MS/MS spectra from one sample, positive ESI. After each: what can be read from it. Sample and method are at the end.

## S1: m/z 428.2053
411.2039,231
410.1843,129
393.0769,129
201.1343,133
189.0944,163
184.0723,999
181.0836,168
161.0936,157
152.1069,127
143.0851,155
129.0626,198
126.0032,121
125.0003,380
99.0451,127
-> Small ions: 143.0851 C11H11+, 99.0451 C5H7O2+. No confident formula. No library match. RT 180 s.

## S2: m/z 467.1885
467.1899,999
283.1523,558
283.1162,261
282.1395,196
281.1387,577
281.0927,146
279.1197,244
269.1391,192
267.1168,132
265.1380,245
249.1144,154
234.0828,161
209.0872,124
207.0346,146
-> Ion formula probably C21H32NaO10+. This ion alone may not settle the call. RT 171 s.

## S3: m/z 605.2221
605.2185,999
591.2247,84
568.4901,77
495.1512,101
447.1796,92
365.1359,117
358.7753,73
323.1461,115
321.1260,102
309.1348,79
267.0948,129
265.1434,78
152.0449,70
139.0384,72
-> Ion formula probably C28H38NaO13+. A better scan would help confirm this. RT 176 s.
Peak assignments: 139.0384: C7H7O3+; 265.1434: C15H21O4+; 309.1348: C16H21O6+; 323.1461: C15H24NaO6+; 365.1359: C20H22NaO5+; 495.1512: C23H27O12+; 605.2185: precursor

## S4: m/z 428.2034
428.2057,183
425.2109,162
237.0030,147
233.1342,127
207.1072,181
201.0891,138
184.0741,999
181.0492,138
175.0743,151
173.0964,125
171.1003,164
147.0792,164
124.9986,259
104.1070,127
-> Small ions: 104.1070 C5H14NO+. No confident formula. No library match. RT 182 s.

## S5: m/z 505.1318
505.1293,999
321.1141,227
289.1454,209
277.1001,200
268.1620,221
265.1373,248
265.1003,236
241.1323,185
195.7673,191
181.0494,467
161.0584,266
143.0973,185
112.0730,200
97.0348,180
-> Ion formula probably C22H26NaO12+. A better scan would help confirm this. RT 191 s.

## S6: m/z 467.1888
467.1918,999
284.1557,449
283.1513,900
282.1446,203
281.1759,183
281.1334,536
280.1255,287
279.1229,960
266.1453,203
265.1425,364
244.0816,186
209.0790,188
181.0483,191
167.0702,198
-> Ion formula probably C21H32NaO10+. This ion alone may not settle the call. RT 173 s.
Peak assignments: 167.0702: C9H11O3+; 181.0483: C9H9O4+; 209.0790: C9H14NaO4+; 279.1229: C15H19O5+; 281.1759: C16H25O4+; 283.1513: C13H24NaO5+; 467.1918: precursor

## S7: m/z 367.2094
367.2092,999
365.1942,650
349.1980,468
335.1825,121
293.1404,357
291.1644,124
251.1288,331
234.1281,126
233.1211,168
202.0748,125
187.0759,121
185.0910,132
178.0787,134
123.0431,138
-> Ion formula probably C20H31O6+. A better scan would help confirm this. RT 219 s.

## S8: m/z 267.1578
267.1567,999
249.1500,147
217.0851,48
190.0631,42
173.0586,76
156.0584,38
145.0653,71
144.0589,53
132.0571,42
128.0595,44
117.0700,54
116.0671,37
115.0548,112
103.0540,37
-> Small ions: 117.0700 C9H9+, 103.0540 C8H7+. No confident formula. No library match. RT 196 s.

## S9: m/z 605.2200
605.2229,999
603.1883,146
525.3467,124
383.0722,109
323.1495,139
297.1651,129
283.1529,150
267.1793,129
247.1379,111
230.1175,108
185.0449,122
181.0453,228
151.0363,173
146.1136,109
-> Ion formula probably C28H38NaO13+. RT 179 s.
Peak assignments: 151.0363: C6H8NaO3+; 185.0449: C8H9O5+; 267.1793: C12H27O6+; 297.1651: C23H21+; 323.1495: C17H23O6+; 383.0722: C18H16NaO8+; 605.2229: precursor

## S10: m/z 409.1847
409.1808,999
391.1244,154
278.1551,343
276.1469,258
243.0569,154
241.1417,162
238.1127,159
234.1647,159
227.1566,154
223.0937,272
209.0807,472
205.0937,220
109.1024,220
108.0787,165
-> Ion formula probably C19H30NaO8+. This ion alone may not settle the call. RT 167 s.

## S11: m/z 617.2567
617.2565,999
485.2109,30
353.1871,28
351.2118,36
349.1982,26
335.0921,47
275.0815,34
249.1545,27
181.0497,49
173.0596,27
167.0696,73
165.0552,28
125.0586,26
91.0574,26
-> Ion formula probably C30H42NaO12+. A better scan would help confirm this. RT 227 s.
Peak assignments: 125.0586: C7H9O2+; 165.0552: C9H9O3+; 167.0696: C9H11O3+; 173.0596: C11H9O2+; 181.0497: C9H9O4+; 335.0921: C20H15O5+; 349.1982: C18H30NaO5+; 617.2565: precursor

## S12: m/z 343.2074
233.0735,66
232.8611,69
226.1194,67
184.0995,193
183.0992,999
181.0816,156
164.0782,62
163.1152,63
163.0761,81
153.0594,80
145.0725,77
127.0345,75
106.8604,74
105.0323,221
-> Ion formula probably C16H32NaO6+. A better scan would help confirm this. RT 104 s.
Peak assignments: 163.0761: C10H11O2+; 183.0992: C8H16NaO3+

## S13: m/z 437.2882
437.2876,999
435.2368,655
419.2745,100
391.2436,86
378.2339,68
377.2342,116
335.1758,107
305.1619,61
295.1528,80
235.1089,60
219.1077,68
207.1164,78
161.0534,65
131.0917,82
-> No confident formula. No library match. RT 237 s.

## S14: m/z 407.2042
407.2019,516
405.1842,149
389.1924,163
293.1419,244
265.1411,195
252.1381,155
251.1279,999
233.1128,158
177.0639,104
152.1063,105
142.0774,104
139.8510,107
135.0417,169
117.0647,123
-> Ion formula probably C20H32NaO7+. This spectrum alone may not be enough to confirm it. RT 231 s.
Peak assignments: 135.0417: C6H8NaO2+; 142.0774: C11H10+•; 251.1279: C14H19O4+; 265.1411: C13H22NaO4+; 389.1924: C20H30NaO6+ loss of H2O; 407.2019: precursor

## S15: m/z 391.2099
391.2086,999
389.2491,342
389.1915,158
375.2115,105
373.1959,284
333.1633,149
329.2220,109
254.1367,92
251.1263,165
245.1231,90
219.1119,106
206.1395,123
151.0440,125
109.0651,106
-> Ion formula probably C20H32NaO6+. A better scan would help confirm this. RT 230 s.

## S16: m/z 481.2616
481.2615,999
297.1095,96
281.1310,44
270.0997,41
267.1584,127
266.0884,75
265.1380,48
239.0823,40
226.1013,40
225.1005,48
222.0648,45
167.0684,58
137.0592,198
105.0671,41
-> No confident formula. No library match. RT 181 s.

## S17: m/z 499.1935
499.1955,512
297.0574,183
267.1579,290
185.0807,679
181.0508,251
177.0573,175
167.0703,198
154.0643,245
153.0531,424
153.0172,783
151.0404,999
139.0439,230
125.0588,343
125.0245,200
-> Ion formula probably C25H32NaO9+. This ion alone may not settle the call. RT 189 s.

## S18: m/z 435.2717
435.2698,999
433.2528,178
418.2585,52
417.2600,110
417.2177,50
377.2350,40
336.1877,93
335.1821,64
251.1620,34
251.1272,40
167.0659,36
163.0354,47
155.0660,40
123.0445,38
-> Mass differences fit H2O to 417.2600. Small ions: 123.0445 C7H7O2+. No confident formula. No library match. RT 247 s.

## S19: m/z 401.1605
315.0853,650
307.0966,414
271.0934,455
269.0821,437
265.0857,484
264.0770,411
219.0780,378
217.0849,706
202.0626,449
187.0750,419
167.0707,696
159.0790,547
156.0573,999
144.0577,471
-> Ion C22H25O7+, likely [M+H]+ of C22H24O7; structure open. RT 202 s.
Peak assignments: 144.0577: C10H8O+•; 156.0573: C11H8O+•; 167.0707: C9H11O3+; 187.0750: C12H11O2+; 202.0626: C12H10O3+•; 217.0849: C13H13O3+; 264.0770: C17H12O3+•; 265.0857: C17H13O3+; 269.0821: C16H13O4+; 307.0966: C19H15O4+ loss of C3H10O3; 315.0853: C17H15O6+ loss of C5H10O
Candidates for C22H26O8 [M+H-H2O]+, with the chance of each: syringaresinol, COc1cc(C2OCC3C(c4cc(OC)c(O)c(OC)c4)OCC23)cc(OC)c1O 11%; something else 89%

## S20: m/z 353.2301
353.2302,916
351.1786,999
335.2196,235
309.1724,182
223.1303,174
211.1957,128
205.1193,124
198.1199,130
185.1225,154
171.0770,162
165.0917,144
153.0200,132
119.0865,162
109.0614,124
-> Mass differences fit H2O to 335.2196. Small ions: 119.0865 C9H11+. No confident formula. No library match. RT 209 s.

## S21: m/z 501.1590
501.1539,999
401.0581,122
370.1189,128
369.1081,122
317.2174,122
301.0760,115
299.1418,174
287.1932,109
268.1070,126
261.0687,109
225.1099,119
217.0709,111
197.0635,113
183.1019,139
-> Ion formula probably C20H30NaO13+. This spectrum alone may not be enough to confirm it. RT 129 s.

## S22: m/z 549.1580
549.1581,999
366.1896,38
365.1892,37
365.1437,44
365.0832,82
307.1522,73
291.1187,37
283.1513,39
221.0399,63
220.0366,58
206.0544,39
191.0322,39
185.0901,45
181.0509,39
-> Ion formula probably C24H30NaO13+. A better scan would help confirm this. RT 212 s.
Peak assignments: 191.0322: C8H8NaO4+; 206.0544: C9H11NaO4+•; 220.0366: C11H8O5+•; 283.1513: C13H24NaO5+; 291.1187: C14H20NaO5+; 365.0832: C15H18NaO9+; 549.1581: precursor

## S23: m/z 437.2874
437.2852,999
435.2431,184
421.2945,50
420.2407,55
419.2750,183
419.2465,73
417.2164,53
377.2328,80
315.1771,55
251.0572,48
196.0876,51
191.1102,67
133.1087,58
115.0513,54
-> Mass differences fit H2O to 419.2750. No confident formula. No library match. RT 238 s.

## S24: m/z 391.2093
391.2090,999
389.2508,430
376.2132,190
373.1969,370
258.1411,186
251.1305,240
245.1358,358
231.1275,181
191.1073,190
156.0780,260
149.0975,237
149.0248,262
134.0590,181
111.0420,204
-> Ion formula probably C20H32NaO6+. A better scan would help confirm this. RT 231 s.

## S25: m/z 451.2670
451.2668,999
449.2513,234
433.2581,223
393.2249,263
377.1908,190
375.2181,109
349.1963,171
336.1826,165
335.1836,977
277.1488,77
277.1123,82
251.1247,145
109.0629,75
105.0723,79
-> Mass differences fit H2O to 433.2581. No confident formula. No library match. RT 247 s.

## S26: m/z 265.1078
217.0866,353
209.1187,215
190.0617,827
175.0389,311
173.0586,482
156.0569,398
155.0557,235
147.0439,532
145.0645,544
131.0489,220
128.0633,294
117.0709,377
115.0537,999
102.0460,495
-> Ion C14H17O5+, likely [M+H]+ of C14H16O5; structure open. RT 203 s.
Peak assignments: 102.0460: C8H6+•; 115.0537: C9H7+; 131.0489: C9H7O+; 145.0645: C10H9O+; 147.0439: C9H7O2+; 156.0569: C11H8O+•; 173.0586: C11H9O2+ loss of C3H8O3; 175.0389: C10H7O3+ loss of C4H10O2; 190.0617: C11H10O3+•; 217.0866: C13H13O3+ loss of CH4O2
Candidates for C14H16O5 [M+H]+, with the chance of each: COC(=O)C=CC=Cc1cc(OC)c(O)c(OC)c1 10%; something else 90%

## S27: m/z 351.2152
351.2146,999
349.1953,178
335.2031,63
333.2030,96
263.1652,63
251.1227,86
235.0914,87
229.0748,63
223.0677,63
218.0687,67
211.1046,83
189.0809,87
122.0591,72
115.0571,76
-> Mass differences fit H2O to 333.2030. No confident formula. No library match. RT 218 s.

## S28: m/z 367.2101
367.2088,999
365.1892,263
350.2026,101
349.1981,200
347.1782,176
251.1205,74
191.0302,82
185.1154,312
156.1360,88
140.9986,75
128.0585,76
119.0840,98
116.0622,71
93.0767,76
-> Ion formula probably C18H32NaO6+. A better scan would help confirm this. RT 212 s.

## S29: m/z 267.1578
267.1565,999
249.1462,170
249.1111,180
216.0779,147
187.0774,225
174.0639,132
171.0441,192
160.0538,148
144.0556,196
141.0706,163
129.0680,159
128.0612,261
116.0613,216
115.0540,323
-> Mass differences fit H2O to 249.1462. No confident formula. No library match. RT 193 s.

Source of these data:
Source given for the study: Homo sapiens
Mass spectrometer: maXis
Preparation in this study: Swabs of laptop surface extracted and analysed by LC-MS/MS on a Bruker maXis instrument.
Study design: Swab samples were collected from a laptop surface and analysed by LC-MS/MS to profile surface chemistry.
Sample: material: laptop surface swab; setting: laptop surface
Project: laptop v3
Repository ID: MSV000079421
